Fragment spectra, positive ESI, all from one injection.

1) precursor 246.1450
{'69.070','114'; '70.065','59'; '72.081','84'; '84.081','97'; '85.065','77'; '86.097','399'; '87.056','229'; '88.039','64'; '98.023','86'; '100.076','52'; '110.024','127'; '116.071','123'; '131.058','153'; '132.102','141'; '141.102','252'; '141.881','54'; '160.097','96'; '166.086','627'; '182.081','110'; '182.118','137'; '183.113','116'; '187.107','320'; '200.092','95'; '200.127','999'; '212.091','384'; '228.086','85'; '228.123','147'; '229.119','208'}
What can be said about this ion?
Losses from the precursor: NH3 to 229.119. Fragments: 187.107 C8H15N2O3+, 166.086 C9H12NO2+, 141.102 C7H13N2O+, 86.097 C5H12N+. C10H20N3O4+; most likely C10H19N3O4 as [M+H]+. No structure assigned. tR 33 s.

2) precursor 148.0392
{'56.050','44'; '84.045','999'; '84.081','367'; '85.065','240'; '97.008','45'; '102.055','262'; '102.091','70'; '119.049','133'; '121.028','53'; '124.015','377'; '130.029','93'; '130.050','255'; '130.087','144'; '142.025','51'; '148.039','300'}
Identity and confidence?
Tentative composition C8H6NO2+. May be an in-source fragment. Some main peaks are unassigned, so the spectrum may be mixed. tR 24 s.

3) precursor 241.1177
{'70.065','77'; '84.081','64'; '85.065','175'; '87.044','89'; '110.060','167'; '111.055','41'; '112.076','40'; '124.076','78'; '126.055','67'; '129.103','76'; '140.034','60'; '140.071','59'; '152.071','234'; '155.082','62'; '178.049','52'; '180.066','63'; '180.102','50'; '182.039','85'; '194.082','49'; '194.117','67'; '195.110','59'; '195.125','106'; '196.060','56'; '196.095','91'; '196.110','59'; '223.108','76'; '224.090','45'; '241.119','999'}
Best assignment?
Losses from the precursor: NH3 to 224.090, H2O to 223.108, C2H7N to 196.060, C5H7NO3 to 112.076. Tentative composition C11H17N2O4+. This scan alone may not settle the call. tR 25 s.

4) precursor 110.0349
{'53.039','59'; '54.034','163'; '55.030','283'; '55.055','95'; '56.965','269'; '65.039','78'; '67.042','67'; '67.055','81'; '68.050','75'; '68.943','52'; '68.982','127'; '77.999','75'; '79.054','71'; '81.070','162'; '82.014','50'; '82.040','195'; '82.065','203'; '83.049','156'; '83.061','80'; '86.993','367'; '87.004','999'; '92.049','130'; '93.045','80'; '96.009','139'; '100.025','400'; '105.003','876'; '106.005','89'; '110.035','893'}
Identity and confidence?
Losses from the precursor: CO to 82.040. The ion is C4H4N3O+. May be an in-source fragment. Some main peaks are unassigned, so the spectrum may be mixed. tR 25 s.

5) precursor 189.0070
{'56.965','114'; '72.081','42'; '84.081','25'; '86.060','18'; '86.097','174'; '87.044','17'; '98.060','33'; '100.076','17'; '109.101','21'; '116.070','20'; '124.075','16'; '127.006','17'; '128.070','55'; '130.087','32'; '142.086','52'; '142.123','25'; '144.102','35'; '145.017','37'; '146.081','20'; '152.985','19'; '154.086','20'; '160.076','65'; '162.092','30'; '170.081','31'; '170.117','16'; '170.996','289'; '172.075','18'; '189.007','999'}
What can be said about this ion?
Losses from the precursor: H2O to 170.996, CO2 to 145.017, C5H8O4 to 56.965. No formula scored well. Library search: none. tR 29 s.

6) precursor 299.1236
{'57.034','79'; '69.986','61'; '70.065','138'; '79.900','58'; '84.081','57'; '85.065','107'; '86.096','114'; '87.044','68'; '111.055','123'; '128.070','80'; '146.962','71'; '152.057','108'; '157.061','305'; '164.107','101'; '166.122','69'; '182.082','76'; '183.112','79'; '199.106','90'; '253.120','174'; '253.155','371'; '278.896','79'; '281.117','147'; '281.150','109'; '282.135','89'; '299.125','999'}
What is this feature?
The ion is C13H19N2O6+. Another ion of the same compound would help confirm this. tR 26 s.

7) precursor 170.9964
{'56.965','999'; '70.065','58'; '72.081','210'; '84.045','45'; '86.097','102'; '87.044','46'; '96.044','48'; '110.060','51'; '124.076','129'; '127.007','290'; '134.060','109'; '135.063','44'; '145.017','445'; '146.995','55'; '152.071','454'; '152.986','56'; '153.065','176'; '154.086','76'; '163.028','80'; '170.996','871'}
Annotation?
Losses from the precursor: CO2 to 127.007. No formula scored well. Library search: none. tR 27 s.

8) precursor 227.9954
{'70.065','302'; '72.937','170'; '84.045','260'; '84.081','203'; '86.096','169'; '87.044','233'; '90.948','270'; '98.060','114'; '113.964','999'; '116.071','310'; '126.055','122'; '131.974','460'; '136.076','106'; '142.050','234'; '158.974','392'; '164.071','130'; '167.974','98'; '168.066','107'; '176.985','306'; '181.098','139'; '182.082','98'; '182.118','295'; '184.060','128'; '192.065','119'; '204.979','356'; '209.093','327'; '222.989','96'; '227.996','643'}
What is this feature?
No formula scored well. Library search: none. tR 29 s.

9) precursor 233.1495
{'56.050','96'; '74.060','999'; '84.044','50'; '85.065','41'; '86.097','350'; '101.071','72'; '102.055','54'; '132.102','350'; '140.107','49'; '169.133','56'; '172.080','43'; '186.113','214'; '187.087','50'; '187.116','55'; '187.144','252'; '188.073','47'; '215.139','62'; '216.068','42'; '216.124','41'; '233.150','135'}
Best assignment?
Losses from the precursor: CH2O2 to 187.144. Main product ions: 187.144 C9H19N2O2+, 132.102 C6H14NO2+, 86.097 C5H12N+, 74.060 C3H8NO+. C10H21N2O4+; most likely C10H20N2O4 as [M+H]+. No structure assigned. tR 32 s.
Ranked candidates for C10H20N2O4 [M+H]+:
Threonylleucine, CC(C)CC(NC(=O)C(N)C(C)O)C(=O)O (30%)
Thr-Ile, CCC(C)C(NC(=O)C(N)C(C)O)C(=O)O (10%)
none of these (60%)

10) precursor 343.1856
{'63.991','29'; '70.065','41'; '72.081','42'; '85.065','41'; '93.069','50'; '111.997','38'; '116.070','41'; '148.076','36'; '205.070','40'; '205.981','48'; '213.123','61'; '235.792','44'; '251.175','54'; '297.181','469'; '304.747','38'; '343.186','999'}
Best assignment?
Losses from the precursor: CH2O2 to 297.181. Tentative composition C16H27N2O6+. This scan alone may not settle the call. tR 31 s.

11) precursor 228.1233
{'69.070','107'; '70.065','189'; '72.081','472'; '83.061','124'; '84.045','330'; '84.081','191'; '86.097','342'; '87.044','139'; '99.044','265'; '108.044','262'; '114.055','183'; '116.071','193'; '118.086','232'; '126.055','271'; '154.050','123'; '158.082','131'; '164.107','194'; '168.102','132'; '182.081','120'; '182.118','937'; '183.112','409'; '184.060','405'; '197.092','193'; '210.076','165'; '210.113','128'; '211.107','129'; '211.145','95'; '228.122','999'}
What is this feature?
Losses from the precursor: H2O to 210.113, CH2O2 to 182.118, C2H4O2 to 168.102, CH2O2 + H2O to 164.107. Main product ions: 182.118 C10H16NO2+, 72.081 C4H10N+. C11H18NO4+; most likely C11H17NO4 as [M+H]+. No structure assigned. tR 24 s.

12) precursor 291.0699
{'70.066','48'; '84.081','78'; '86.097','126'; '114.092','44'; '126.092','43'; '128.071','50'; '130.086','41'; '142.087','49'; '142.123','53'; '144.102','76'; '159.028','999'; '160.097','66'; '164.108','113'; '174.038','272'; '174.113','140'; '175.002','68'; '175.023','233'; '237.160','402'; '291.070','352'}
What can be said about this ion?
Losses from the precursor: C5H8O4 to 159.028. [M+Na]+ of C10H12N4O5, probably Inosine, O=c1nc[nH]c2c1ncn2C1OC(CO)C(O)C1O. Class: Purine nucleosides. This scan alone may not settle the call. tR 24 s.
Ranked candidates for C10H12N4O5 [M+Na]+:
Inosine, O=c1nc[nH]c2c1ncn2C1OC(CO)C(O)C1O (75%)
none of these (25%)

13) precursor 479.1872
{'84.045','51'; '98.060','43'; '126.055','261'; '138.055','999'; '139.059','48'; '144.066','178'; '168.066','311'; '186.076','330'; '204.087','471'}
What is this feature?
Likely (NAG)(NAM)-None, CC(=O)NC1C(OC2C(CO)OC(O)C(NC(C)=O)C2OC(C)C(=O)O)OC(CO)C(O)C1O or a close isomer (C19H32N2O13, [M+H-H2O]+). tR 28 s.
Ranked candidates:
(NAG)(NAM)-None, CC(=O)NC1C(OC2C(CO)OC(O)C(NC(C)=O)C2OC(C)C(=O)O)OC(CO)C(O)C1O as [M+H-H2O]+ (48%)
(NAG)(anNAM)-None, CC(=O)NC1C(OC2C3COC(O3)C(NC(C)=O)C2OC(C)C(=O)O)OC(CO)C(O)C1O as [M+H]+ (7%)
beta-MurNAc-(1->4)-GlcpNAc, CC(=O)NC1C(O)OC(CO)C(OC2OC(CO)C(O)C(OC(C)C(=O)O)C2NC(C)=O)C1O as [M+H-H2O]+ (7%)
CC(=O)NC1C(OC(=O)C(C)OC2C(O)C(CO)OC(O)C2NC(C)=O)OC(CO)C(O)C1O as [M+H-H2O]+ (3%)
none of these (35%)

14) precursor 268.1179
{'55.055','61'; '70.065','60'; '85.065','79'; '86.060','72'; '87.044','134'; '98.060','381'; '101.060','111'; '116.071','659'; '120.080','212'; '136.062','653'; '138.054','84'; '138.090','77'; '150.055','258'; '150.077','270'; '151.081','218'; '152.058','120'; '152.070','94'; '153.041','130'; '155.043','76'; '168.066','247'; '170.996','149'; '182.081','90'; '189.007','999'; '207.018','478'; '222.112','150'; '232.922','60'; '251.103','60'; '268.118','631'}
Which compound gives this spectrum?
Losses from the precursor: CH2O2 to 222.112. Tentative composition C13H18NO5+. This scan alone may not settle the call. tR 31 s.

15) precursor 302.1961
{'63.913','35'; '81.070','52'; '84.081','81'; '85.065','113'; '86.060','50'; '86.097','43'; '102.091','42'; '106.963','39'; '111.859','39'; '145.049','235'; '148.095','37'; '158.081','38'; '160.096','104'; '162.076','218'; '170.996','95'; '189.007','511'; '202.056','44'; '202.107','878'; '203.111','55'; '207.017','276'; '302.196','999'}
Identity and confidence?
C15H28NO5+; most likely C15H27NO5 as [M+H]+. No structure assigned. tR 30 s.
Ranked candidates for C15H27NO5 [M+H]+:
CC1(C)CC(O)CC(C)(C)N1CCOC(=O)CCC(=O)O (10%)
CC1(C)CC(O)CC(C)(C)N1CCOC(=O)CCOC=O (7%)
none of these (83%)

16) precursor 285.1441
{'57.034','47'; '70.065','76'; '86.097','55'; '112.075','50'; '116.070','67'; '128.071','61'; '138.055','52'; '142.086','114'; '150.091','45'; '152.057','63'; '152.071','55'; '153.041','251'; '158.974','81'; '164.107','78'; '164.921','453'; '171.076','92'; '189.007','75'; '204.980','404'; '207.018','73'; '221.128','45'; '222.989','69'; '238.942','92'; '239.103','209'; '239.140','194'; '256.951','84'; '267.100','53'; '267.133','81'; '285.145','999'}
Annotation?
Losses from the precursor: H2O to 267.133, C2H6O to 239.103, CH2O2 + H2O to 221.128. Tentative composition C13H21N2O5+. This scan alone may not settle the call. tR 26 s.

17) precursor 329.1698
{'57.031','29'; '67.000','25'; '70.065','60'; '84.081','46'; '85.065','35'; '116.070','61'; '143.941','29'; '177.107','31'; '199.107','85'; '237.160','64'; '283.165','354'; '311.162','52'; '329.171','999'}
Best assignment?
Losses from the precursor: CH2O2 to 283.165. Tentative composition C15H25N2O6+. This scan alone may not settle the call. tR 25 s.

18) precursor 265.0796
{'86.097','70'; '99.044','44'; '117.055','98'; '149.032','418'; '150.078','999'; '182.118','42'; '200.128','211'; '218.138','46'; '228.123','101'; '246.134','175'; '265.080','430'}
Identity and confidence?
Fragment formulas: 149.032 C5H6N2NaO2+, 117.055 C5H9O3+, 99.044 C5H7O2+, 86.097 C5H12N+. The ion is C10H14N2NaO5+. tR 28 s.

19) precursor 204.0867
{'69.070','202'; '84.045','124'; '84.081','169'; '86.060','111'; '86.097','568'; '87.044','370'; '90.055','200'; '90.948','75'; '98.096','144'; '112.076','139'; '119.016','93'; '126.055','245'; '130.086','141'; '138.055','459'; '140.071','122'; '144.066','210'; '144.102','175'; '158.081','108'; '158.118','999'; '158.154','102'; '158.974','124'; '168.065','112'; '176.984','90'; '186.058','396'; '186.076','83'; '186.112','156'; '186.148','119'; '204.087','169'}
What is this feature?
Losses from the precursor: 2 H2O to 168.065, C2H4O2 to 144.066, CH2O2 + H2O to 140.071, C2H2O3 to 130.086. Main product ions: 138.055 C7H8NO2+, 87.044 C4H7O2+, 86.097 C5H12N+. C8H14NO5+; most likely C8H13NO5 as [M+H]+. No structure assigned. tR 27 s.

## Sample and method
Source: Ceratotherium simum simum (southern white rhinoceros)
MS platform: Q Exactive
Latitude and longitude as deposited: 32.88 N, 117.23 W
Setting: zoo
Material: feces
Health: healthy
Sex: female
Extract: methanol-water (1:1)
Method: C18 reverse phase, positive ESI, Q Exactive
Title: SD Zoo - Rhino fecal samples 2019
